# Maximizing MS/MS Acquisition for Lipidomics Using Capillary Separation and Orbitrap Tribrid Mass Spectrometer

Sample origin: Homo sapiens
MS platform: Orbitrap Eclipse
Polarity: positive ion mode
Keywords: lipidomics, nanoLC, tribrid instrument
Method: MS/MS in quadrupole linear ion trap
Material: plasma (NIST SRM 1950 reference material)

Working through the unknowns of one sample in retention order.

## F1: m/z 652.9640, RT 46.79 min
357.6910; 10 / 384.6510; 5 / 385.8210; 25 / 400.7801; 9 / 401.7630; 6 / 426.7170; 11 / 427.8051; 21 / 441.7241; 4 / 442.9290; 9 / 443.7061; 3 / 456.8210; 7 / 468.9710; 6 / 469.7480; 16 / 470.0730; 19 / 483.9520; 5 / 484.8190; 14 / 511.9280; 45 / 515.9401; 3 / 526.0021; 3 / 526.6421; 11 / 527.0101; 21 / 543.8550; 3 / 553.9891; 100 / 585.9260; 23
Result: Likely inorganic or metal-containing ion. (p = 0.65)

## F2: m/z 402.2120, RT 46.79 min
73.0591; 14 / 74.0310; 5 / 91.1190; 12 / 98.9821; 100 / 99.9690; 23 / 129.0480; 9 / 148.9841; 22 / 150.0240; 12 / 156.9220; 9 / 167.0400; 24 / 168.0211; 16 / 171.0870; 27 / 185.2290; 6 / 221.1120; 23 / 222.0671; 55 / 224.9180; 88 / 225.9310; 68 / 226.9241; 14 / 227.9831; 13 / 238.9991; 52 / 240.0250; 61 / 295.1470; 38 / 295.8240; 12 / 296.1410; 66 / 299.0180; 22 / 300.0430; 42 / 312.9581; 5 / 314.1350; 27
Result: Likely siloxane background ion. This scan alone may not settle the call. (p = 0.93)

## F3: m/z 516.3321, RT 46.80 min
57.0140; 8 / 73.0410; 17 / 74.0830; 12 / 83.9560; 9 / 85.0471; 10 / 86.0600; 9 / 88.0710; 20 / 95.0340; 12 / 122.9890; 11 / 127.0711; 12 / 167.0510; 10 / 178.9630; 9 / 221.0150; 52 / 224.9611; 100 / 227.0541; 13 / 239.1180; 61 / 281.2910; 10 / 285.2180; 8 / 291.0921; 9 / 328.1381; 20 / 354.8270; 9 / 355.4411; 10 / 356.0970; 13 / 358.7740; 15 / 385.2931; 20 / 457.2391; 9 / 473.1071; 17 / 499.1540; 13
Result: Best ion formula, uncertain: C30H46NO6+. This scan alone may not settle the call. Some main peaks are unassigned, so the spectrum may be mixed.

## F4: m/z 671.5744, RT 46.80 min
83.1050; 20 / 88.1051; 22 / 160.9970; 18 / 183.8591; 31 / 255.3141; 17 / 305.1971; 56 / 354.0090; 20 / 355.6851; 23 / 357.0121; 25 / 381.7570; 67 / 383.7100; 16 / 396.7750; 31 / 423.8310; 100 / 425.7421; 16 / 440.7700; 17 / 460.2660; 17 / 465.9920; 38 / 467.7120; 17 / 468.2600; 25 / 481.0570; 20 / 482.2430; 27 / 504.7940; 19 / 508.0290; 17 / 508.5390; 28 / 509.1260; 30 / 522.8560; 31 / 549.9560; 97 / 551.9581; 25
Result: Best ion formula, uncertain: C45H76NaO2+. This ion alone may not settle the call. Some main peaks are unassigned, so the spectrum may be mixed.

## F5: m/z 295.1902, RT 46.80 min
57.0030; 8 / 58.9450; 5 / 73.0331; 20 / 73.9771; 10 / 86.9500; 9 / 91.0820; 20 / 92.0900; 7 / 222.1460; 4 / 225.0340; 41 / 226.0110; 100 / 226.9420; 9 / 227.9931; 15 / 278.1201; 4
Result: Likely siloxane background ion. This scan alone may not settle the call. (p = 0.93)

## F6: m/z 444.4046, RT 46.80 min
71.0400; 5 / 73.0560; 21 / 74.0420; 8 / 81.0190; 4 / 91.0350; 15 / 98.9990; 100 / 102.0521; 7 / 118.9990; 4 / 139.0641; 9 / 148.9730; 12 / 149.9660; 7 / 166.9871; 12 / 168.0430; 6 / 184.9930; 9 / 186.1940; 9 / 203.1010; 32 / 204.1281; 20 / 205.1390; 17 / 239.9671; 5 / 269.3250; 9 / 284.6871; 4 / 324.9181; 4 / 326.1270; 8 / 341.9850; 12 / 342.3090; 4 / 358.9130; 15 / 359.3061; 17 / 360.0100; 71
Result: Best ion formula, uncertain: C26H54NO4+. This scan alone may not settle the call. Some main peaks are unassigned, so the spectrum may be mixed.

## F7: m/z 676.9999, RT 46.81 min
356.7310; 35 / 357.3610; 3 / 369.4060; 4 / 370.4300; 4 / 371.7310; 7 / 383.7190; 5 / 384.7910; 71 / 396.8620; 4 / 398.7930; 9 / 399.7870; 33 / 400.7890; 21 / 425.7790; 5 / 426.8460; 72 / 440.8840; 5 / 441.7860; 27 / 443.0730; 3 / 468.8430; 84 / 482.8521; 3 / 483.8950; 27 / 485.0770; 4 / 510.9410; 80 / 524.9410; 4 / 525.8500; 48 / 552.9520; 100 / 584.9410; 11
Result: Likely inorganic or metal-containing ion. (p = 0.65)

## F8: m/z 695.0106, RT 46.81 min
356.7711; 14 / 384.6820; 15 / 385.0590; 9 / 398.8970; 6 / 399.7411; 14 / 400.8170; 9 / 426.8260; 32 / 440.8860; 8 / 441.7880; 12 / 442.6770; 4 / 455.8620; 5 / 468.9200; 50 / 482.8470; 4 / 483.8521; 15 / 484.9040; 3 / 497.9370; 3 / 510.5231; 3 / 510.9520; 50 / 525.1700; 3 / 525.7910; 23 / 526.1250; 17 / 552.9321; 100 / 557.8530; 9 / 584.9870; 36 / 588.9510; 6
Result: Likely inorganic or metal-containing ion. (p = 0.65)

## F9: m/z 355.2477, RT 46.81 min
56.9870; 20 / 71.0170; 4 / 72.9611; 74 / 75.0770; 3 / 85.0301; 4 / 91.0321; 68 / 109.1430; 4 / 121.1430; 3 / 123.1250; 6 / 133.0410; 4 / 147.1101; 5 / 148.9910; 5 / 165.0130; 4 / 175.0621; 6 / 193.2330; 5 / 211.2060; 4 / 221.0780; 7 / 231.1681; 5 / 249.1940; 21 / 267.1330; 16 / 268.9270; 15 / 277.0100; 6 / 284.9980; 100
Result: Best ion formula, uncertain: C20H35O5+. This ion alone may not settle the call. Some main peaks are unassigned, so the spectrum may be mixed.

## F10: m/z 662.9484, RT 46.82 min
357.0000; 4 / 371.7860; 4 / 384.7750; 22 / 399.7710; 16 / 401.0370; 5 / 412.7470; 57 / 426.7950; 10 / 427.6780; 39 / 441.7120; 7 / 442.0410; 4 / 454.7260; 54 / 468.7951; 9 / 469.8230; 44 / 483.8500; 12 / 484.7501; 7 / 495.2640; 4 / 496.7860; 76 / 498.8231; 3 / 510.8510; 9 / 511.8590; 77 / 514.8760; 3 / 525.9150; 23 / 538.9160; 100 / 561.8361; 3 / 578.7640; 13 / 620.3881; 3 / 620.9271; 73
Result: Likely inorganic or metal-containing ion. (p = 0.65)

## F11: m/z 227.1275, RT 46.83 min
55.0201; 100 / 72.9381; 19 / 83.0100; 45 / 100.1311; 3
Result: Ion formula C12H19O4+; adduct and structure open. This scan alone may not settle the call. Some main peaks are unassigned, so the spectrum may be mixed.

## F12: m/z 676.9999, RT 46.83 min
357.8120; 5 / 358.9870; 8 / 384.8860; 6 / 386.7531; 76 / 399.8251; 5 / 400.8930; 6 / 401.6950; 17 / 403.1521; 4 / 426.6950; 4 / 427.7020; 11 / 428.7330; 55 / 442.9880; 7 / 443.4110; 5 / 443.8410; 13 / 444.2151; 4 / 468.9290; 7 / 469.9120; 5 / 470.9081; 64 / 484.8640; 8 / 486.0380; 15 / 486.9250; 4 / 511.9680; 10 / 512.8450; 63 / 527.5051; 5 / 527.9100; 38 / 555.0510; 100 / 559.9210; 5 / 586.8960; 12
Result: Likely inorganic or metal-containing ion. (p = 0.65)

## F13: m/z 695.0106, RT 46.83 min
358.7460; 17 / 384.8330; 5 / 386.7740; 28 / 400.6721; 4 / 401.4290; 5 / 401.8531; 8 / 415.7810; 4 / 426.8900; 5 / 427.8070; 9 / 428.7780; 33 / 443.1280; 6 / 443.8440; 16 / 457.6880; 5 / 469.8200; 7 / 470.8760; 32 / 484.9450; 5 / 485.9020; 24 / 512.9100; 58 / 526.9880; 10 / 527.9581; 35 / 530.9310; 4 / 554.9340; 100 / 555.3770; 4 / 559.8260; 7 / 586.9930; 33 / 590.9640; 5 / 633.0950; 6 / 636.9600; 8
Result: Likely inorganic or metal-containing ion. (p = 0.65)

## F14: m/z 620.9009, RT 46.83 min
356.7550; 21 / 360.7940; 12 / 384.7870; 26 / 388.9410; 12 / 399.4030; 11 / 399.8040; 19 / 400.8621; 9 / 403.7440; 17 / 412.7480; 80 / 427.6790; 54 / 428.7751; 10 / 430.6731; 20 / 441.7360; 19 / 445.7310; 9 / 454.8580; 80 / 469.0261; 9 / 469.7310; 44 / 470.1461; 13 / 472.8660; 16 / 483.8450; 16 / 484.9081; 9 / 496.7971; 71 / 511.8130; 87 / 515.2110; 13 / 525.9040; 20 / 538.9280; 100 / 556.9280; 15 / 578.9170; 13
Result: Likely inorganic or metal-containing ion. (p = 0.65)

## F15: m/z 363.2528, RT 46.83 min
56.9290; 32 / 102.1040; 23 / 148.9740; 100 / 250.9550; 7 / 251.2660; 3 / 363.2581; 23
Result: Best ion formula, uncertain: C22H35O4+. Some main peaks are unassigned, so the spectrum may be mixed.

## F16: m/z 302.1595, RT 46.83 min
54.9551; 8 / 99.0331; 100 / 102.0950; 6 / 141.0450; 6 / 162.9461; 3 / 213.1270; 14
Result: Ion formula C14H24NO6+; adduct and structure open. This scan alone may not settle the call. Some main peaks are unassigned, so the spectrum may be mixed.

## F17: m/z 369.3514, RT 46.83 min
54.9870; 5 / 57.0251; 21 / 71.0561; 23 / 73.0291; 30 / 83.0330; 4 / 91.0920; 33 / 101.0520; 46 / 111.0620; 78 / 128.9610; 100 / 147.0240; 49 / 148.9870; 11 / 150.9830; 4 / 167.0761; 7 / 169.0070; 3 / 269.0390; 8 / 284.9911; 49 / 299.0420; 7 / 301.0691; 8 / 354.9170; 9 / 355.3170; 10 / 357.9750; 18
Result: Best ion formula, uncertain: C27H45+. Possibly formed in the source. Some main peaks are unassigned, so the spectrum may be mixed.

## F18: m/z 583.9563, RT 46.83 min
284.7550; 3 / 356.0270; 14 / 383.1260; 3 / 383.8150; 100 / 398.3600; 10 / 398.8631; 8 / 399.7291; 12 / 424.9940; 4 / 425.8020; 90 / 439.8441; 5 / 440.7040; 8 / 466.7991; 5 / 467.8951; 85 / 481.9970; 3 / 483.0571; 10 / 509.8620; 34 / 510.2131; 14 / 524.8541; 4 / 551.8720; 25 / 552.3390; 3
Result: Likely inorganic or metal-containing ion. (p = 0.65)

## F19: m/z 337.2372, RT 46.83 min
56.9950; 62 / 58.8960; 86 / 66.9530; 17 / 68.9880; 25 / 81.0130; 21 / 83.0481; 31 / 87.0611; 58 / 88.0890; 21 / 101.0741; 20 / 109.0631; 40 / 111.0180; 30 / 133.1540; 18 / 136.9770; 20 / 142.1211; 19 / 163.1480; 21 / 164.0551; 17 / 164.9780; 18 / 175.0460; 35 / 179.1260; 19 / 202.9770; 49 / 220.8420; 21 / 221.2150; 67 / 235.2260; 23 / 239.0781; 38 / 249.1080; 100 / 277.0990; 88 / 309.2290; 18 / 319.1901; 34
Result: Best ion formula, uncertain: C20H33O4+. Some main peaks are unassigned, so the spectrum may be mixed.
